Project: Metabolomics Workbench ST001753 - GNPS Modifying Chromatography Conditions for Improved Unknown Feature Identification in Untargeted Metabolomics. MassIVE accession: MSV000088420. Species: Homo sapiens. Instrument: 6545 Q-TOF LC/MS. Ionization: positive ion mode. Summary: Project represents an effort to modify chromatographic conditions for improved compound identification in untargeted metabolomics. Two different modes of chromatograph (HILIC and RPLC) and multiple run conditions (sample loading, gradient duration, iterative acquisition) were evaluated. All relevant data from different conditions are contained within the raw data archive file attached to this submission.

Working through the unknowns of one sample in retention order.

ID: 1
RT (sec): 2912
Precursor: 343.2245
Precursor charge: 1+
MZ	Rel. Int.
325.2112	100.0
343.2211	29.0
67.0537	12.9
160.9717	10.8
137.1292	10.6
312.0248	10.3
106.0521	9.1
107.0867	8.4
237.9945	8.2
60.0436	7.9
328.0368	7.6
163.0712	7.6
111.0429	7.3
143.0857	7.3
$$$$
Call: By mass alone: 143.0857 C11H11+, 67.0537 C5H7+, 60.0436 C2H6NO+. Formula: undetermined. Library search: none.

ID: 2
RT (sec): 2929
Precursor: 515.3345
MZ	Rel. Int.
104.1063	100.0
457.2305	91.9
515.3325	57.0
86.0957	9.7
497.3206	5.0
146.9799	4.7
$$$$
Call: By mass alone: 104.1063 C5H14NO+, 86.0957 C5H12N+. Often a marker: 104.1063 (choline); isomers are possible. Formula: undetermined. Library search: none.

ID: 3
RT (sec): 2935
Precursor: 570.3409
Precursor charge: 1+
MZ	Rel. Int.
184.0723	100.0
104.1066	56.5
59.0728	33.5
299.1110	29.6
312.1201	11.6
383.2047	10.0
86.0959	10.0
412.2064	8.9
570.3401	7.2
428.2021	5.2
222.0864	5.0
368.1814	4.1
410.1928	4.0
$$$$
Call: By mass alone: 104.1066 C5H14NO+, 86.0959 C5H12N+. Often a marker: 104.1066 (choline); isomers are possible. Formula: undetermined. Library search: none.

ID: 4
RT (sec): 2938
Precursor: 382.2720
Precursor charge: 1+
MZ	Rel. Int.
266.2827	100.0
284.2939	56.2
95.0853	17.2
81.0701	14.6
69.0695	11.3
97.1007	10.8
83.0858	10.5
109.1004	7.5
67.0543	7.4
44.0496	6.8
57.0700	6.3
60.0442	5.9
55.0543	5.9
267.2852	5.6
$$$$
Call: Lipid SPBP 18:0;O2 (C18H40NO5P, [M+H]+); chains and positions are not fixed.
Annotated peaks: 44.0496 C2H6N+; 55.0543 C4H7+; 57.0700 C4H9+; 60.0442 C2H6NO+; 67.0543 C5H7+; 69.0695 C5H9+; 81.0701 C6H9+; 83.0858 C6H11+; 95.0853 C7H11+; 97.1007 C7H13+; 109.1004 C8H13+; 284.2939 C18H38NO+ (H3PO4 lost)

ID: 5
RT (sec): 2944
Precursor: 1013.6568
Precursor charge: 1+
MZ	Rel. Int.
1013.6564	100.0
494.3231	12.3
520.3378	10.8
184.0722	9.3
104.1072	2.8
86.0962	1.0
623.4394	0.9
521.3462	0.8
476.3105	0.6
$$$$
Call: By mass alone: 104.1072 C5H14NO+, 86.0962 C5H12N+. Often a marker: 104.1072 (choline); isomers are possible. Formula: undetermined. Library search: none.

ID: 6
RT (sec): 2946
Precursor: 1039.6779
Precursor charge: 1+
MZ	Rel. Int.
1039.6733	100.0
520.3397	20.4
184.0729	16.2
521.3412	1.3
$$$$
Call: Ion formula probably C52H101N2O14P2+.

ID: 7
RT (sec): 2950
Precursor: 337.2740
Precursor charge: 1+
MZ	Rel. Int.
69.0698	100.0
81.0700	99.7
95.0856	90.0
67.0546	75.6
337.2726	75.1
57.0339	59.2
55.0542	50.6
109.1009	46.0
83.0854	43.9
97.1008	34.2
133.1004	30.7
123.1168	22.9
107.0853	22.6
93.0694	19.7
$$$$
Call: Probably MG 18:2, C21H38O4, as [M+H-H2O]+.
Annotated peaks: 55.0542 C4H7+; 57.0339 C3H5O+; 67.0546 C5H7+; 69.0698 C5H9+; 81.0700 C6H9+; 83.0854 C6H11+; 93.0694 C7H9+; 95.0856 C7H11+; 97.1008 C7H13+; 107.0853 C8H11+; 109.1009 C8H13+; 123.1168 C9H15+; 133.1004 C10H13+; 337.2726 precursor

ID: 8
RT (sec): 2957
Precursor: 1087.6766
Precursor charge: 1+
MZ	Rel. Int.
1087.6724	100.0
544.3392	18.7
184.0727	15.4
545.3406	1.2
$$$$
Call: The ion is C56H101N2O14P2+.

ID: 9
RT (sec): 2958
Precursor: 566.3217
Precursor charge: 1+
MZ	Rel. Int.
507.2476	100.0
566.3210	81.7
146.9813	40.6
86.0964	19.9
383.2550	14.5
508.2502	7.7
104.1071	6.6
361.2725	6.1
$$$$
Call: Probably LPC 20:4, C28H50NO7P, as [M+Na]+.
Annotated peaks: 86.0964 C5H12N+; 104.1071 C5H14NO+; 146.9813 C2H5NaO4P+; 361.2725 C23H37O3+; 507.2476 C25H41NaO7P+ (C3H9N lost); 566.3210 precursor

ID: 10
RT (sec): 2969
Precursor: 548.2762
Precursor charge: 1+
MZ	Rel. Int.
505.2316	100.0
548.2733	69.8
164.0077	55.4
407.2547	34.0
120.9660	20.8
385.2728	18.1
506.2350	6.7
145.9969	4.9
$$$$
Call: Tentatively the lipid LPE 22:6 (C27H44NO7P, [M+Na]+).
Annotated peaks: 145.9969 C2H6NNaO3P+; 164.0077 C2H8NNaO4P+; 385.2728 C25H37O3+ (C2H7NNaO4P lost); 407.2547 C25H36NaO3+ (C2H8NO4P lost); 505.2316 C25H39NaO7P+ (C2H5N lost); 548.2733 precursor

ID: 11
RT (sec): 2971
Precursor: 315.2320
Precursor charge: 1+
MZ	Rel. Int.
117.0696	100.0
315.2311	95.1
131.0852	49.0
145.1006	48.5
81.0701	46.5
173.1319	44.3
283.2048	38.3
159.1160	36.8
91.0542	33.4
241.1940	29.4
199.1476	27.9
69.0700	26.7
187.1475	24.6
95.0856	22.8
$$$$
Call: Tentatively the lipid FA 20:5;O methyl ester (C21H32O3, [M+H-H2O]+).
Annotated peaks: 69.0700 C5H9+; 81.0701 C6H9+; 91.0542 C7H7+; 95.0856 C7H11+; 117.0696 C9H9+ (C12H22O2 lost); 131.0852 C10H11+ (C11H20O2 lost); 145.1006 C11H13+ (C10H18O2 lost); 159.1160 C12H15+ (C9H16O2 lost); 173.1319 C13H17+ (C8H14O2 lost); 187.1475 C14H19+ (C7H12O2 lost); 199.1476 C15H19+ (C6H12O2 lost); 241.1940 C18H25+ (C3H6O2 lost); 283.2048 C20H27O+ (CH4O lost); 315.2311 precursor

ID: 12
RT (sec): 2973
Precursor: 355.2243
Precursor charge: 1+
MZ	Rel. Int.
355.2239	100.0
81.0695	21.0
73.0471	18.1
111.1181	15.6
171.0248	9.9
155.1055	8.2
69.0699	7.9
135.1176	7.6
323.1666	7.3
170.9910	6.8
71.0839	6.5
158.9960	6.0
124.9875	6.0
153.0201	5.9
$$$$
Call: Ion formula probably C21H32NaO3+.

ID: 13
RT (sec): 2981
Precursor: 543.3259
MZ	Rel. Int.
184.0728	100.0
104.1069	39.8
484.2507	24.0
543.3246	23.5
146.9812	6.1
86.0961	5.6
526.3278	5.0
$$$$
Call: The ion is C26H50NNaO7P+. What was isolated is the M+1 isotope of that ion.

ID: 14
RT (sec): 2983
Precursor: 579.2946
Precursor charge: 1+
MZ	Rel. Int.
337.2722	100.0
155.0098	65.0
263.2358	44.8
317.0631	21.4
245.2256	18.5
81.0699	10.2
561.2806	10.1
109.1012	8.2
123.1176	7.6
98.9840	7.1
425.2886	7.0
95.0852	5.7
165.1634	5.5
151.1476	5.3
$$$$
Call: Ion formula probably C27H48O11P+. Class: Glycerophospholipids.
Annotated peaks: 81.0699 C6H9+; 95.0852 C7H11+; 98.9840 H4O4P+; 109.1012 C8H13+; 151.1476 C11H19+; 155.0098 C3H8O5P+; 165.1634 C12H21+; 245.2256 C18H29+; 263.2358 C18H31O+; 317.0631 C9H18O10P+; 337.2722 C21H37O3+; 425.2886 C24H41O6+ (C3H7O5P lost); 561.2806 C27H46O10P+ (H2O lost)

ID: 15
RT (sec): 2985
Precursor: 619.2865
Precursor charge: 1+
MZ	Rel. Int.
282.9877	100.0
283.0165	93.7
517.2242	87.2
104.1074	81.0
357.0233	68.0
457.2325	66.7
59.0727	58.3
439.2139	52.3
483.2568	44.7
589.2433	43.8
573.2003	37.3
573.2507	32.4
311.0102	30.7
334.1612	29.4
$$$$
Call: Losses from the precursor: C6H10O5 to 457.2325. By mass alone: 104.1074 C5H14NO+. Often a marker: 104.1074 (choline); isomers are possible. Formula: undetermined. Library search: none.

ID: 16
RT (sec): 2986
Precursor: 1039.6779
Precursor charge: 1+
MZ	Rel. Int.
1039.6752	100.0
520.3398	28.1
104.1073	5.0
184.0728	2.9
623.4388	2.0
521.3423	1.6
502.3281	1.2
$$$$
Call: Ion formula probably C52H101N2O14P2+.

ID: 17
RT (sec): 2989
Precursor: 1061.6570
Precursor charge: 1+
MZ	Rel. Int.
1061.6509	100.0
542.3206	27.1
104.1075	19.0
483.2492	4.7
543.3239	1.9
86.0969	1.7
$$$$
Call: The ion is C52H100N2NaO14P2+.

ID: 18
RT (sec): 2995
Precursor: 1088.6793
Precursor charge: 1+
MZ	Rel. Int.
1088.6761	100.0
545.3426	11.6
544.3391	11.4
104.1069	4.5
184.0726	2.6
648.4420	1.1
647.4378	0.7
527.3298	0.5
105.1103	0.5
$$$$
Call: Ion formula probably C56H101N2O14P2+. What was isolated is the M+1 isotope of that ion.

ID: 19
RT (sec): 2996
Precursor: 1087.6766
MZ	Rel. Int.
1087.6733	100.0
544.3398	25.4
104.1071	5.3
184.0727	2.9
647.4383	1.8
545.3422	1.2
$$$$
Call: The ion is C56H101N2O14P2+.

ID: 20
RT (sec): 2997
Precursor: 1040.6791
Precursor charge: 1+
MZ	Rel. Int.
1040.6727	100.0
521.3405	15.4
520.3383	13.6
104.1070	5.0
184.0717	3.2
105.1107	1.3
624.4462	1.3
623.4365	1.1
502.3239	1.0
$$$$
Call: Ion formula probably C52H101N2O14P2+. What was isolated is the M+1 isotope of that ion.

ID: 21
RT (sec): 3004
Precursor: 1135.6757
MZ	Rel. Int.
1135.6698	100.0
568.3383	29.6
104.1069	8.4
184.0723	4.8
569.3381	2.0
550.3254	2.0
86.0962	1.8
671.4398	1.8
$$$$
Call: The ion is C60H101N2O14P2+.

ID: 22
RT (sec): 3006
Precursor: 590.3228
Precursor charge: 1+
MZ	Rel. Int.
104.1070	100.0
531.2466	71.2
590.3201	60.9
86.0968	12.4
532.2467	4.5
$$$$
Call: Tentatively the lipid LPC 22:6 (C30H50NO7P, [M+Na]+).
Annotated peaks: 86.0968 C5H12N+; 104.1070 C5H14NO+; 531.2466 C27H41NaO7P+ (C3H9N lost); 590.3201 precursor

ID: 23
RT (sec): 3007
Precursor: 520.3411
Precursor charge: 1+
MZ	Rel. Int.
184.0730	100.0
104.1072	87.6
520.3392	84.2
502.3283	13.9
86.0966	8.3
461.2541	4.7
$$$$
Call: Probably LPC 18:2, C26H50NO7P, as [M+H]+.
Annotated peaks: 86.0966 C5H12N+; 104.1072 C5H14NO+; 184.0730 C5H15NO4P+; 502.3283 C26H49NO6P+ (H2O lost); 520.3392 precursor

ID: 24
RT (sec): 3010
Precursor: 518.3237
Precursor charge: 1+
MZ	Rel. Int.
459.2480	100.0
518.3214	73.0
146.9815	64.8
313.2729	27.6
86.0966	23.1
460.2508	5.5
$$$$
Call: Probably LPC 16:0, C24H50NO7P, as [M+Na]+.
Annotated peaks: 86.0966 C5H12N+; 146.9815 C2H5NaO4P+; 313.2729 C19H37O3+; 459.2480 C21H41NaO7P+ (C3H9N lost); 518.3214 precursor

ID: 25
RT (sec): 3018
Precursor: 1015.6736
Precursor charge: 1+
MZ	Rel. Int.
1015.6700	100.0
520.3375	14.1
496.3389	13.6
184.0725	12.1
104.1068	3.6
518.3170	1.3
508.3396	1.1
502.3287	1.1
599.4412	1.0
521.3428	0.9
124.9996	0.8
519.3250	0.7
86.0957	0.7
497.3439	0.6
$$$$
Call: Ion formula probably C50H101N2O14P2+. Another ion of the same compound would help confirm this.
Annotated peaks: 86.0957 C5H12N+; 104.1068 C5H14NO+; 124.9996 C2H6O4P+; 184.0725 C5H15NO4P+; 599.4412 C34H64O6P+; 1015.6700 precursor

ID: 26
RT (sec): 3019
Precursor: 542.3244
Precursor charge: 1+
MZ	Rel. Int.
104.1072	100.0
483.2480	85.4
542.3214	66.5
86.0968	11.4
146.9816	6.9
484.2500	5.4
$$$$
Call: Likely formula C26H50NO7P ([M+Na]+, ion C26H50NNaO7P+). Class: Glycerophospholipids.
Annotated peaks: 86.0968 C5H12N+; 104.1072 C5H14NO+; 146.9816 C2H5NaO4P+; 483.2480 C23H41NaO7P+ (C3H9N lost); 542.3214 precursor

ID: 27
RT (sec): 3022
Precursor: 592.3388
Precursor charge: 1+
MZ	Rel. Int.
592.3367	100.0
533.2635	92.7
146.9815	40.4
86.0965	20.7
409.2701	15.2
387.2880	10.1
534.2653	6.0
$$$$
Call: Probably LPC 22:5, C30H52NO7P, as [M+Na]+.
Annotated peaks: 86.0965 C5H12N+; 146.9815 C2H5NaO4P+; 533.2635 C27H43NaO7P+ (C3H9N lost); 592.3367 precursor

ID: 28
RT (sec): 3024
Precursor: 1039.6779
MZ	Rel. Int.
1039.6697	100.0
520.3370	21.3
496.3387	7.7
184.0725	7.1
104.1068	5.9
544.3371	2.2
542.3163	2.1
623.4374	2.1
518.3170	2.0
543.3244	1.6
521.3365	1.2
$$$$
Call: Ion formula probably C52H101N2O14P2+. Another ion of the same compound would help confirm this.

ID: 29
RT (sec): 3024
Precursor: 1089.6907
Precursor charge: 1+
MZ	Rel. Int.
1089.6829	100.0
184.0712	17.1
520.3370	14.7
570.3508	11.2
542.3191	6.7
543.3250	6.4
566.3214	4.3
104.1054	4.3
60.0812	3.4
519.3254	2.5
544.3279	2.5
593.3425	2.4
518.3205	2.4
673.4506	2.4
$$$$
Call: By mass alone: 60.0812 C3H10N+. Formula: undetermined. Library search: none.
